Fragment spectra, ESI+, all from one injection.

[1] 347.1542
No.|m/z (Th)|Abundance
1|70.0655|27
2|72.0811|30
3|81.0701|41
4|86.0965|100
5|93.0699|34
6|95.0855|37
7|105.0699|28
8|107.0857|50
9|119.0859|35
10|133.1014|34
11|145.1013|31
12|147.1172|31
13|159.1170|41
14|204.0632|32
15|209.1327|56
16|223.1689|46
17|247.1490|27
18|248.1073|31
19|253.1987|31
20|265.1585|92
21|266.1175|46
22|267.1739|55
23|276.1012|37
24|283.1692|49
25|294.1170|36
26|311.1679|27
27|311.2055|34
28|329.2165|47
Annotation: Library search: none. Ranked ion formulas (unconfirmed): C17H23N4O2S+, score 0.14. Small ions: 159.1170 C12H15+, 147.1172 C11H15+, 145.1013 C11H13+, 133.1014 C10H13+, 119.0859 C9H11+, 107.0857 C8H11+, 105.0699 C8H9+, 95.0855 C7H11+, 93.0699 C7H9+, 86.0965 C5H12N+, 81.0701 C6H9+, 72.0811 C4H10N+, 70.0655 C4H8N+. Commonly read as 86.0965 (leucine or isoleucine immonium), 70.0655 (proline immonium), though other structures fit. Eluted at 2.5 min.

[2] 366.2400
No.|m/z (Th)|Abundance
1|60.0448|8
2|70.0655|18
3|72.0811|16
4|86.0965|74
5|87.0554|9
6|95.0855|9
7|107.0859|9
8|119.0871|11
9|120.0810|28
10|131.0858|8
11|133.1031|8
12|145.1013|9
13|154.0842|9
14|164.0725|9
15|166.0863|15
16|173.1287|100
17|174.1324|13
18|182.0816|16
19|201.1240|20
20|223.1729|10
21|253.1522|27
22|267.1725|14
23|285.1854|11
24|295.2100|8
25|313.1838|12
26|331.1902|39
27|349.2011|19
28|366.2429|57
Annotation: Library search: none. No confident formula. Small ions: 145.1013 C11H13+, 131.0858 C10H11+, 120.0810 C8H10N+, 107.0859 C8H11+, 95.0855 C7H11+, 87.0554 C3H7N2O+, 86.0965 C5H12N+, 72.0811 C4H10N+, 70.0655 C4H8N+, 60.0448 C2H6NO+. Commonly read as 120.0810 (phenylalanine immonium), 86.0965 (leucine or isoleucine immonium), 70.0655 (proline immonium), though other structures fit. Eluted at 2.5 min.

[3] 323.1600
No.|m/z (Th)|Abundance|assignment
1|124.0759|21|C7H10NO+ loss of C9H13NO4
2|126.0915|10|C7H12NO+ loss of C9H11NO4
3|136.0759|9|C8H10NO+ loss of C8H13NO4
4|164.0705|100|C9H10NO2+ loss of C7H13NO3
5|165.0741|10|
6|182.0814|91|C9H12NO3+ loss of C7H11NO2
7|183.0847|10|
Annotation: Tentative composition C16H23N2O5+. Estimated probability 0.51. Eluted at 2.4 min.

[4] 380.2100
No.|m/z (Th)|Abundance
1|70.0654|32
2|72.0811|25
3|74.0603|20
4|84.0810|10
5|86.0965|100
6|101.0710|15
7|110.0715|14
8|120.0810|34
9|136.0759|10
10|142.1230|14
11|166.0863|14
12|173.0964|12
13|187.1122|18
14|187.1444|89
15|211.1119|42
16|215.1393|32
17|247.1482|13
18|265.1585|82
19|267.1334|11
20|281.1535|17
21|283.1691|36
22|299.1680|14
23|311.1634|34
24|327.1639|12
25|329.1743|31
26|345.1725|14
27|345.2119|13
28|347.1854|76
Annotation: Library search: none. Ranked ion formulas (unconfirmed): C21H26N5O2+, score 0.14. Losses from the precursor: H2O + NH3 to 345.1725. Small ions: 120.0810 C8H10N+, 101.0710 C4H9N2O+, 86.0965 C5H12N+, 84.0810 C5H10N+, 74.0603 C3H8NO+, 72.0811 C4H10N+, 70.0654 C4H8N+. Commonly read as 120.0810 (phenylalanine immonium), 86.0965 (leucine or isoleucine immonium), 70.0654 (proline immonium), though other structures fit. Eluted at 2.5 min.

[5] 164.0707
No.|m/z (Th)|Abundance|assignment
1|73.0651|6|
2|91.0542|4|C7H7+ loss of C2H3NO2
3|120.0811|9|C8H10N+ loss of CO2
4|136.0760|100|C8H10NO+ loss of CO
5|137.0797|11|
6|139.9825|6|
7|142.9670|4|
8|164.0706|30|C9H10NO2+ precursor
Annotation: [M+H-H2O]+ of C9H11NO3; a weak lead is Tyrosine, NC(Cc1ccc(O)cc1)C(=O)O or something close to it. Estimated probability 0.57. Eluted at 2.4 min.
Possible structures for C9H11NO3 [M+H-H2O]+ (probability): Tyrosine, NC(Cc1ccc(O)cc1)C(=O)O, p=7% | 3-Hydroxyphenylalanine, NC(Cc1cccc(O)c1)C(=O)O, p=3% | none of these, p=90%

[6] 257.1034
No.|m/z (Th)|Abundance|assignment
1|70.0661|6|C4H8N+ loss of C9H5N3O2
2|72.0811|6|
3|79.0551|2|C6H7+ loss of C7H6N4O2
4|81.0708|3|C6H9+ loss of C7H4N4O2
5|84.0816|4|
6|85.0399|6|C3H5N2O+ loss of C10H8N2O
7|85.0649|7|C5H9O+ loss of C8H4N4O
8|86.0965|16|
9|93.0708|3|C7H9+ loss of C6H4N4O2
10|107.0503|4|C7H7O+ loss of C6H6N4O
11|110.0726|5|
12|116.0714|2|
13|119.0867|2|C9H11+ loss of C4H2N4O2
14|120.0824|5|
15|147.0819|2|
16|186.1029|38|C11H12N3+ loss of C2HNO2
17|187.1086|5|
18|199.1464|2|
19|211.1504|2|
20|214.0977|24|C12H12N3O+ loss of HNCO
21|215.1032|2|
22|257.1036|100|C13H13N4O2+ precursor
Annotation: [M+H]+ of C13H12N4O2, probably Lumiflavin, Cc1cc2nc3c(O)nc(=O)nc-3n(C)c2cc1C. Estimated probability 0.77. Eluted at 2.5 min.
Possible structures for C13H12N4O2 [M+H]+ (probability): Lumiflavin, Cc1cc2nc3c(O)nc(=O)nc-3n(C)c2cc1C, p=77% | none of these, p=23%

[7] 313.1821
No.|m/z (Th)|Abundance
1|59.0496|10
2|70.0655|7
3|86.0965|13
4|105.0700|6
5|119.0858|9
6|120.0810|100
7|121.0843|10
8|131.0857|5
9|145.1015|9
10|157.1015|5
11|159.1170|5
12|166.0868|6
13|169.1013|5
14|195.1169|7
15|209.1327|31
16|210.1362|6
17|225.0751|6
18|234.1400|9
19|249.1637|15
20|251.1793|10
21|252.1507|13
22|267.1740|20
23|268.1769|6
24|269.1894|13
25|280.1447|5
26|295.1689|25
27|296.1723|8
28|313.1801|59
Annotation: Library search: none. No confident formula. Small ions: 157.1015 C12H13+, 145.1015 C11H13+, 119.0858 C9H11+, 105.0700 C8H9+, 86.0965 C5H12N+, 70.0655 C4H8N+, 59.0496 C3H7O+. Eluted at 2.5 min.

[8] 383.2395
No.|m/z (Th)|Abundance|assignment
1|70.0654|46|C4H8N+
2|72.0811|41|C4H10N+
3|84.0809|22|C5H10N+
4|86.0965|100|C5H12N+
5|95.0857|22|C7H11+
6|104.0531|17|
7|107.0856|16|C8H11+
8|110.0715|31|C5H8N3+
9|119.0856|19|C9H11+
10|120.0810|34|C8H10N+
11|136.0761|18|C8H10NO+
12|145.1019|17|C11H13+
13|173.1318|25|C13H17+
14|187.1117|17|C13H15O+ loss of C4H16N6O3
15|265.1585|57|
16|266.1618|29|C12H20N5O2+ loss of C5H11NO2
17|267.1742|15|
18|283.1736|29|
19|295.2052|19|
20|311.1682|27|
21|311.2047|24|
22|313.2206|25|
23|329.1787|25|
24|329.2166|25|C15H29N4O4+ loss of C2H2N2
25|331.2323|27|
26|347.1899|39|
27|347.2276|33|
28|348.1931|28|
Annotation: Tentative composition C17H31N6O4+. The call may need more than this one scan. Estimated probability 0.62. Eluted at 2.5 min.

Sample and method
Organism or sample type: Mus musculus
Instrument: Q Exactive
Method: RPLC positive mode Q Exactive
Genotype: Ldlr knockout
Medium: high-fat diet
Material: feces
Health: healthy
Treatment: air (control)
Time: age 10.5 weeks
Study: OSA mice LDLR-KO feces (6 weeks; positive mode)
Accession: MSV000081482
